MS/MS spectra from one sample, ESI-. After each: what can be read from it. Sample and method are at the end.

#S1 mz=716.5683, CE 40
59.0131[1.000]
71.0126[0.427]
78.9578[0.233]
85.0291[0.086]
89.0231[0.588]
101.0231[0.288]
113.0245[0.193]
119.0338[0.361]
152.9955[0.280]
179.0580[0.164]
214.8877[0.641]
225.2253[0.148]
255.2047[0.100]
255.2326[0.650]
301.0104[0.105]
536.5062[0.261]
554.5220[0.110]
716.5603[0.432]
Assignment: Probably HexCer 34:0;O3, C40H79NO9, as [M-H]-. This scan alone may not settle the call. Estimated probability 0.73. It comes off at 10.8 min.
Peaks:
- 716.5603 = C40H78NO9- precursor
- 179.0580 = C9H9NO3-•
- 119.0338 = C4H7O4-
- 113.0245 = C5H5O3-
- 101.0231 = C4H5O3-
- 89.0231 = C3H5O3-
- 85.0291 = C4H5O2-
- 71.0126 = C3H3O2-
- 59.0131 = C2H3O2-

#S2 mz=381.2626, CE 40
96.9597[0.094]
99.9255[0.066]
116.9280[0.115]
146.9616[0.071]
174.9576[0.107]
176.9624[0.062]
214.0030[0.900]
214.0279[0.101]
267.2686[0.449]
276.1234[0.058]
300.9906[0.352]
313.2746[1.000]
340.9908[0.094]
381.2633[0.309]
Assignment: Ion formula probably C20H38NaO5-. Another ion of the same compound would help confirm this. The spectrum may be mixed. It comes off at 10.8 min.

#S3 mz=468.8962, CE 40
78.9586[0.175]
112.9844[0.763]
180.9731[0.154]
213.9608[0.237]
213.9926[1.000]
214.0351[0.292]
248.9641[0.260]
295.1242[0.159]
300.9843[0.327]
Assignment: Reads as inorganic or metal-containing ion. This scan alone may not settle the call. Estimated probability 0.78. It comes off at 10.8 min.

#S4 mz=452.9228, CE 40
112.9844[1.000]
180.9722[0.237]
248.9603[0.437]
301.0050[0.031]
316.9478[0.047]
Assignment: Reads as inorganic or metal-containing ion. Estimated probability 0.80. It comes off at 10.6 min.

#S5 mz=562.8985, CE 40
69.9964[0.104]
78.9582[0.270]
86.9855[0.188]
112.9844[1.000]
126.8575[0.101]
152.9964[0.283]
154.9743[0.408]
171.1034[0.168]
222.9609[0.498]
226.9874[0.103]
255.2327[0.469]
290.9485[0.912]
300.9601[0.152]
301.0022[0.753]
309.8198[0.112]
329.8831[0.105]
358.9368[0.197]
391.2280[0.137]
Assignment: Reads as inorganic or metal-containing ion. Estimated probability 0.80. The spectrum may be mixed. It comes off at 10.5 min.

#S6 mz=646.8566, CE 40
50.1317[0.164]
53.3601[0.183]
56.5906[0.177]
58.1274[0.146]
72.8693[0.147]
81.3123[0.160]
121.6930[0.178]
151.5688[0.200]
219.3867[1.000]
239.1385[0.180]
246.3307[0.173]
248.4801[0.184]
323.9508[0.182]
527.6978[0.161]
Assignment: Reads as inorganic or metal-containing ion. This scan alone may not settle the call. Estimated probability 0.78. It comes off at 10.7 min.

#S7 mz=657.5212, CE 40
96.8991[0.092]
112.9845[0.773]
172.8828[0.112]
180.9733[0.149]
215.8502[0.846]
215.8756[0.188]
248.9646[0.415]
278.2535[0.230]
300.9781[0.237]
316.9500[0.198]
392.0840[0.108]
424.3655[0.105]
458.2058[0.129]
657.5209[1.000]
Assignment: Reads as inorganic or metal-containing ion. Estimated probability 0.65. The spectrum may be mixed. It comes off at 10.7 min.

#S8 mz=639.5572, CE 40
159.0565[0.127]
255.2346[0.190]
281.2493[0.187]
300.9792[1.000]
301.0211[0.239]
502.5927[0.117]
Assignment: Ion formula probably C39H75O6-. This scan alone may not settle the call. Much of the strong signal is not assigned to this ion. It comes off at 10.7 min.

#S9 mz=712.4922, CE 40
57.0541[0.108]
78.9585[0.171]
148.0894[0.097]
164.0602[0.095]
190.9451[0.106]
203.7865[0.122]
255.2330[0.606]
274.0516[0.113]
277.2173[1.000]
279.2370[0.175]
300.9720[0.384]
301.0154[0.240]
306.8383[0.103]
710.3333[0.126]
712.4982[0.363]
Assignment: Composition C39H71NO8P-; not identified further. It comes off at 10.7 min.

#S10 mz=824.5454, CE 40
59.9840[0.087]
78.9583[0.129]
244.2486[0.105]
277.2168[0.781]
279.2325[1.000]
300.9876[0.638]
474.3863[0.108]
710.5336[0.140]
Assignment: Composition C45H79NO10P-; not identified further. It comes off at 10.6 min.

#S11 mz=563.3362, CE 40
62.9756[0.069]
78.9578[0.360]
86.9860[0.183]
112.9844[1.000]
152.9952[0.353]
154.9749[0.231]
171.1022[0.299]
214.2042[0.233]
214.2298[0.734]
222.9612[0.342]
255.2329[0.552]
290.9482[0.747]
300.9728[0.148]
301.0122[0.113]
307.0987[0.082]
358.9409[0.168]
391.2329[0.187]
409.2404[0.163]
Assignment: Composition C28H52O9P-; not identified further. The spectrum may be mixed. It comes off at 10.5 min.

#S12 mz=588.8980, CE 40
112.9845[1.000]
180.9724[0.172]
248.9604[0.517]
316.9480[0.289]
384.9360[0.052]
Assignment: Reads as inorganic or metal-containing ion. Estimated probability 0.80. It comes off at 10.7 min.

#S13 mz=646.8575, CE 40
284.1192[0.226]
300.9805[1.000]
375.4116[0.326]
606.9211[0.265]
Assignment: Reads as inorganic or metal-containing ion. This scan alone may not settle the call. Estimated probability 0.78. It comes off at 10.5 min.

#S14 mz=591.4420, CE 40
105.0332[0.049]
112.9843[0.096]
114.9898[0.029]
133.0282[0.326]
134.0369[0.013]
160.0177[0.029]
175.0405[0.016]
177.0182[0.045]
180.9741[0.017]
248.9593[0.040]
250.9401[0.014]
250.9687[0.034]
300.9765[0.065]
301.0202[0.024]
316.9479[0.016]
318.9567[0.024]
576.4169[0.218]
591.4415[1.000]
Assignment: [M-H]- of C39H60O4; a weak lead is Sitostanyl ferulate, CCC(CCC(C)C1CCC2C3CCC4CC(OC(=O)C=Cc5ccc(O)c(OC)c5)CCC4(C)C3CCC12C)C(C)C or something close to it. It comes off at 10.7 min.

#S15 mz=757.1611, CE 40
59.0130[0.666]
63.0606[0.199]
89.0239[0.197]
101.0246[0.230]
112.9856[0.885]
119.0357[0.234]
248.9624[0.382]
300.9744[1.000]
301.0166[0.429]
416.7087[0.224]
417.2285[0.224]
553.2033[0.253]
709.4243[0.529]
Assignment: Unknown. It comes off at 10.5 min.

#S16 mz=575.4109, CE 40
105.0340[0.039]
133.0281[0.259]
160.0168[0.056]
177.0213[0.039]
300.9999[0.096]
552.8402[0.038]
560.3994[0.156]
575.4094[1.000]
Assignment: Ion formula probably C38H55O4-. This scan alone may not settle the call. It comes off at 10.6 min.

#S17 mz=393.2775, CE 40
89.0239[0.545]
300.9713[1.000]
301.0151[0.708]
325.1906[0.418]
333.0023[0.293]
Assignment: Composition C25H38NaO2-; not identified further. Another ion of the same compound would help confirm this. Much of the strong signal is not assigned to this ion. It comes off at 10.7 min.

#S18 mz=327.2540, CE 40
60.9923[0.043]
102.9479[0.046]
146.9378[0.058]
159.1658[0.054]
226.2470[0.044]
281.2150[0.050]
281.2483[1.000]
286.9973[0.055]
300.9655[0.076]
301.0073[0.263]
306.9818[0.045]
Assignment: Ion formula probably C19H35O4-. This scan alone may not settle the call. It comes off at 10.6 min.

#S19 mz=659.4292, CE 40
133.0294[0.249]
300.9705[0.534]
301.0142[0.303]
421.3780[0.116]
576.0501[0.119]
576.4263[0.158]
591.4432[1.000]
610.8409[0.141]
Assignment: Ion formula probably C40H60NaO6-. Another ion of the same compound would help confirm this. The spectrum may be mixed. It comes off at 10.7 min.

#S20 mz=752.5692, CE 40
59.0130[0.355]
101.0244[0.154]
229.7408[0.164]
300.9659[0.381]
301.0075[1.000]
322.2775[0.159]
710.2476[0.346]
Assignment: Ion formula probably C43H78NO9-. This scan alone may not settle the call. Much of the strong signal is not assigned to this ion. It comes off at 10.5 min.

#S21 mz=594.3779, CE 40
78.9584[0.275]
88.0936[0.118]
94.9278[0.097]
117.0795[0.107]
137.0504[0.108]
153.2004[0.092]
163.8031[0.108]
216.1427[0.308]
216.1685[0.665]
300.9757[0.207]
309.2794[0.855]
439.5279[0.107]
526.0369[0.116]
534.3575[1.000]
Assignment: Ion formula probably C29H57NO9P-. It comes off at 10.7 min.

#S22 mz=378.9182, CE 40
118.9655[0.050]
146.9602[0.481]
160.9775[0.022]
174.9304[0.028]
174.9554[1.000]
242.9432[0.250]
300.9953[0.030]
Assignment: Reads as inorganic or metal-containing ion. Estimated probability 0.80. It comes off at 10.8 min.

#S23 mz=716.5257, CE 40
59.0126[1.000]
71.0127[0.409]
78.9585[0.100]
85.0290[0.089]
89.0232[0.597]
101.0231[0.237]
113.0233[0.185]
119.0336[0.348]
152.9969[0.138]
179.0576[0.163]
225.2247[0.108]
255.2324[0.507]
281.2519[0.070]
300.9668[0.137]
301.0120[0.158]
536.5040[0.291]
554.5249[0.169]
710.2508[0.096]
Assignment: A weak lead: PE 34:1, C39H76NO8P, [M-H]-. Estimated probability 0.56. The spectrum may be mixed. It comes off at 10.7 min.
Peaks:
- 179.0576 = C9H9NO3-•
- 119.0336 = C4H7O4-
- 113.0233 = C5H5O3-
- 101.0231 = C4H5O3-
- 89.0232 = C3H5O3-
- 85.0290 = C4H5O2-
- 78.9585 = O3P-
- 71.0127 = C3H3O2-
- 59.0126 = C2H3O2-

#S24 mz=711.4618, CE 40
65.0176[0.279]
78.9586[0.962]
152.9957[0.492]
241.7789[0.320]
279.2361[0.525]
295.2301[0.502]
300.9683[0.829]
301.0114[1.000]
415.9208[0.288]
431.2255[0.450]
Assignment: Ion formula probably C39H68O9P-. This scan alone may not settle the call. It comes off at 10.5 min.

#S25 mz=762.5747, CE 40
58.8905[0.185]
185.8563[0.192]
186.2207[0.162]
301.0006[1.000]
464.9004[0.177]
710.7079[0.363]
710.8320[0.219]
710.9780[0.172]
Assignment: Ion formula probably C41H80NO11-. Another ion of the same compound would help confirm this. Much of the strong signal is not assigned to this ion. It comes off at 10.6 min.

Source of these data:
Organism: Triticum aestivum
MS platform: Thermo Q Exactive HF-X Orbitrap
Method: negative polarity, C18
Material: grain
Extract: 80% methanol
Strain: Zhoumai 22
Sample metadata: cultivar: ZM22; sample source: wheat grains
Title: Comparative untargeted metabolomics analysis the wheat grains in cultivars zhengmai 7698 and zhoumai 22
